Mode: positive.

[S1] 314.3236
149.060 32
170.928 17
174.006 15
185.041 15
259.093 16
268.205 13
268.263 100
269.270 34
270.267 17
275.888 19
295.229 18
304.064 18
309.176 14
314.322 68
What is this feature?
Ion formula probably C19H41N2O+. What was isolated is the M+1 isotope of that ion. Elutes at 318 s.

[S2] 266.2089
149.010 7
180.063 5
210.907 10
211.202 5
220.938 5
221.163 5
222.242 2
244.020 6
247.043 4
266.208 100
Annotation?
Ion formula probably C14H29NNaO2+. This ion alone may not settle the call. Elutes at 319 s.

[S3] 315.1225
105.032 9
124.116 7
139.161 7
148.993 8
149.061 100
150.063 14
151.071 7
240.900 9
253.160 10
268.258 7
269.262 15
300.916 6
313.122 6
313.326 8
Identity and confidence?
Tentatively Diethylene glycol dibenzoate, O=C(OCCOCCOC(=O)c1ccccc1)c1ccccc1 (C18H18O5, [M+H]+). Elutes at 326 s.
Assigned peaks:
- 105.032 C7H5O+
- 149.061 C9H9O2+ (C9H10O3 lost)
Chance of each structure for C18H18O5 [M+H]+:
- 56% Diethylene glycol dibenzoate, O=C(OCCOCCOC(=O)c1ccccc1)c1ccccc1
- 44% not listed

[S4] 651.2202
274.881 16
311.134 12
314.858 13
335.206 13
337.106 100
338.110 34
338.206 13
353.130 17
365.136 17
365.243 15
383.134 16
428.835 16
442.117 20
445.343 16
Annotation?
Ion formula probably C36H36NaO10+. This ion alone may not settle the call. Elutes at 328 s.
Assigned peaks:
- 311.134 C12H23O9+

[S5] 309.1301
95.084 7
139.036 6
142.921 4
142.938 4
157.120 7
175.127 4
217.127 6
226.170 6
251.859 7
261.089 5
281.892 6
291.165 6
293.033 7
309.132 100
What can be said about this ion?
Ion formula probably C14H22NaO6+. This ion alone may not settle the call. Elutes at 330 s.

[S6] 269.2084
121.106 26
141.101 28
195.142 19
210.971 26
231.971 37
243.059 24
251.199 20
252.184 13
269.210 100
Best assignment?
Ion formula probably C16H29O3+. A better scan would help confirm this. Some main peaks are unassigned, so the spectrum may be mixed. Elutes at 339 s.

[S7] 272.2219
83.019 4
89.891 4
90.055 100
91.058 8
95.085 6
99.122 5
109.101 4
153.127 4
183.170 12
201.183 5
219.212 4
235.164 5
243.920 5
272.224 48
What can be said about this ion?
Ion C15H30NO3+, likely [M+H]+ of C15H29NO3; structure open. A better scan would help confirm this. Elutes at 345 s.
Assigned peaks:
- 90.055 C3H8NO2+ (C12H22O lost)
- 95.085 C7H11+ (C8H19NO3 lost)
- 109.101 C8H13+ (C7H17NO3 lost)
- 153.127 C10H17O+ (C5H13NO2 lost)
- 272.224 C15H30NO3+ (precursor)

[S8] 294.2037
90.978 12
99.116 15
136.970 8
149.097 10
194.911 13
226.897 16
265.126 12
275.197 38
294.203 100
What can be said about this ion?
Composition C15H29NNaO3+; not identified further. This ion alone may not settle the call. Elutes at 347 s.

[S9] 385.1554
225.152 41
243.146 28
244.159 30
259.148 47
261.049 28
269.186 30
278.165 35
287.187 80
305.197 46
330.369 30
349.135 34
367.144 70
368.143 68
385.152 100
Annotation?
Mass differences fit H2O to 367.144, 2 H2O to 349.135, SO3 to 305.197. No confident formula. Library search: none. Elutes at 352 s.

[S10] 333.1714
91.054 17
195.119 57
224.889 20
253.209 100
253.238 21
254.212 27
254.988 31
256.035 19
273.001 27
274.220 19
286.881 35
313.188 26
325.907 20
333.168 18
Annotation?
Ion formula probably C14H30NaO5S+. A better scan would help confirm this. Some main peaks are unassigned, so the spectrum may be mixed. Elutes at 354 s.

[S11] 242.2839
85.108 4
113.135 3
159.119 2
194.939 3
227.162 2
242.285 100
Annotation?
Ion formula probably C16H36N+. Elutes at 359 s.

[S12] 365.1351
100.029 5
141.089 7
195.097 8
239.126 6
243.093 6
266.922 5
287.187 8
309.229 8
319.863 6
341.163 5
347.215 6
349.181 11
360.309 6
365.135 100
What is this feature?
Composition C20H22NaO5+; not identified further. This ion alone may not settle the call. Elutes at 363 s.

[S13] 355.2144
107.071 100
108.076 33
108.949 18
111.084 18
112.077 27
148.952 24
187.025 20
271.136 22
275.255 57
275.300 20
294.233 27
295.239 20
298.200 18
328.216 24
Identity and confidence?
Ion formula probably C16H35O6S+. A better scan would help confirm this. Some main peaks are unassigned, so the spectrum may be mixed. Elutes at 363 s.

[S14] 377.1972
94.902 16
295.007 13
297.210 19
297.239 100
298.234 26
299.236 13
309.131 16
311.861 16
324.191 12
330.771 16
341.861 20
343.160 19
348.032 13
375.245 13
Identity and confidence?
Ion formula probably C16H34NaO6S+. A better scan would help confirm this. Elutes at 364 s.

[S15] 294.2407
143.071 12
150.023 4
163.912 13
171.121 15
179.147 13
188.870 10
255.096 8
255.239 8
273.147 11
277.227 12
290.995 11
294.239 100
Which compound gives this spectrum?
Composition C16H33NNaO2+; not identified further. This ion alone may not settle the call. Elutes at 365 s.

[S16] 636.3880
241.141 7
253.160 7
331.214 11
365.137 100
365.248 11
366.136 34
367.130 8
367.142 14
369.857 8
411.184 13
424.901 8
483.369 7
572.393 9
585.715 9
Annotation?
Tentative formulas, best first: C38H54NO7+ 0.18. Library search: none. Elutes at 365 s.

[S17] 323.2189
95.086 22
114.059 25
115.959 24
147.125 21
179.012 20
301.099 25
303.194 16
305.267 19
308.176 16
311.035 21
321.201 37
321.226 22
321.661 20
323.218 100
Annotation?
Ion formula probably C17H32NaO4+. This ion alone may not settle the call. Some main peaks are unassigned, so the spectrum may be mixed. Elutes at 366 s.

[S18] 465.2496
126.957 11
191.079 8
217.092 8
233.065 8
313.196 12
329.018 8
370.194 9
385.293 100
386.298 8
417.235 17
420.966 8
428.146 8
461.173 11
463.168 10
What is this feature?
[M+Na]+ of C20H42O8S; a weak lead is CCCCCCCCCCCCOCCOCCOCCOCCOS(=O)(=O)O or something close to it. Class: Organic sulfuric acids and derivatives. This ion alone may not settle the call. Elutes at 374 s.
Assigned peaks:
- 217.092 C10H17O3S+
- 385.293 C20H42NaO5+ (SO3 lost)

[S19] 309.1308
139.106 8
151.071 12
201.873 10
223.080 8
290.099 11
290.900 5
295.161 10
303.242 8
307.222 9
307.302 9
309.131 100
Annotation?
Composition C14H22NaO6+; not identified further. This ion alone may not settle the call. Elutes at 375 s.

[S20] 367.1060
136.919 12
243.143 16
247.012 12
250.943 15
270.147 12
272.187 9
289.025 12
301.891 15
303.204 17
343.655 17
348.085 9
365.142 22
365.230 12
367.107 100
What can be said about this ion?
Ion formula probably C20H21ClNaO3+. This ion alone may not settle the call. Some main peaks are unassigned, so the spectrum may be mixed. Elutes at 379 s.

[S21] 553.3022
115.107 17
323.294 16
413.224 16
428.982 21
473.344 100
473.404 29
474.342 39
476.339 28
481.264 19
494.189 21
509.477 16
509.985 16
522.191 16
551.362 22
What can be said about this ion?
Ion formula probably C24H50NaO10S+. A better scan would help confirm this. Some main peaks are unassigned, so the spectrum may be mixed. Elutes at 382 s.

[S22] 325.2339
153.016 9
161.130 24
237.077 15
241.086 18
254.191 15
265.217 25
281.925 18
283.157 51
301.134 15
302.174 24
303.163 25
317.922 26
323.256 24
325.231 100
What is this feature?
Composition C17H34NaO4+; not identified further. This ion alone may not settle the call. Some main peaks are unassigned, so the spectrum may be mixed. Elutes at 391 s.

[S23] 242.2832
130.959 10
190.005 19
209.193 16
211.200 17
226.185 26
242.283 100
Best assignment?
Ion formula probably C16H36N+. Elutes at 392 s.

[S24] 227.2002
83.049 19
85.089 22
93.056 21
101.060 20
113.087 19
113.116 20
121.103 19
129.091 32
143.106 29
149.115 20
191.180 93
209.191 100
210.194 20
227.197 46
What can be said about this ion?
Composition C14H27O2+; not identified further. Elutes at 393 s.

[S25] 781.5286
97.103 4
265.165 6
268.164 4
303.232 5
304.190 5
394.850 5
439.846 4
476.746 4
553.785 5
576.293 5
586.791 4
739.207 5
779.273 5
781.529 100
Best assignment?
Ion formula probably C38H78NaO14+. This ion alone may not settle the call. Elutes at 393 s.

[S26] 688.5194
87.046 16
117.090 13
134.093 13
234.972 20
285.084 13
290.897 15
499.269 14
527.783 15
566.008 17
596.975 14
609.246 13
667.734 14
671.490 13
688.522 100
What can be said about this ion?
Ion formula probably C34H74NO12+. A better scan would help confirm this. Elutes at 396 s.

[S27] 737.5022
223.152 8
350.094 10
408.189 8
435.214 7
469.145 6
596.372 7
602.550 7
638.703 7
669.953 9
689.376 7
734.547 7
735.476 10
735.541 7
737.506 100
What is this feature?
Ion formula probably C36H74NaO13+. This ion alone may not settle the call. Elutes at 396 s.

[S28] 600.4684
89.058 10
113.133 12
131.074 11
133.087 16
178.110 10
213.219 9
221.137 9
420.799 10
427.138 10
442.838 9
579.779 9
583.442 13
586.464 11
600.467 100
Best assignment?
Composition C30H66NO10+; not identified further. Elutes at 397 s.

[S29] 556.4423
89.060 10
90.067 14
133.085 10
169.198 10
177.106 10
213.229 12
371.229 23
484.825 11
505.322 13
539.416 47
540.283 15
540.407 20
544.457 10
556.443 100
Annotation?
Ion formula probably C28H62NO9+. Elutes at 397 s.

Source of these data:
Organism: Homo sapiens
MS platform: maXis
Study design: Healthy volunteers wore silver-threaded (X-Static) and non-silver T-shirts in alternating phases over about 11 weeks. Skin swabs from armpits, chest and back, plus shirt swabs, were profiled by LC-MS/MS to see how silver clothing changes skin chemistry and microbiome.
Material: skin swab, chest
Time: Week 6
Method: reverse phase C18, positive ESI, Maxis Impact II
Clinical group: healthy
Project: Lululemon clothes study
